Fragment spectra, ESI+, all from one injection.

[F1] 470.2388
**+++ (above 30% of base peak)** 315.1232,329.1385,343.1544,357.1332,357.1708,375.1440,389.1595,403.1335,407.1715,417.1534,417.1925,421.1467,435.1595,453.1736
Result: C23H36NO9+; most likely C23H32O9 as [M+NH4]+. No structure assigned. Observed at 374 s.

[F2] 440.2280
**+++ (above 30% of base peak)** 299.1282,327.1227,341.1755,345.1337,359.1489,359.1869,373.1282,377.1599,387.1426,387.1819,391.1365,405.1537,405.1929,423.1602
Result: C22H34NO8+; most likely C22H30O8 as [M+NH4]+. No structure assigned. Observed at 374 s.

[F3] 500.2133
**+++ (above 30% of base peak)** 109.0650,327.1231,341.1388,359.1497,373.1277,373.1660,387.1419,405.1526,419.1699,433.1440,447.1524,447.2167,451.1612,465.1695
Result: Ion formula C23H34NO11+; adduct and structure open. Observed at 372 s.

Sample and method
Source given for the study: environmental samples
Acquired on: Q Exactive
Preparation in this study: Seawater filtered at 0.22 µm, acidified to pH<2, extracted on Bond Elut PPL cartridges, resuspended; LC-MS/MS on Q Exactive; features processed in MZmine3.
Study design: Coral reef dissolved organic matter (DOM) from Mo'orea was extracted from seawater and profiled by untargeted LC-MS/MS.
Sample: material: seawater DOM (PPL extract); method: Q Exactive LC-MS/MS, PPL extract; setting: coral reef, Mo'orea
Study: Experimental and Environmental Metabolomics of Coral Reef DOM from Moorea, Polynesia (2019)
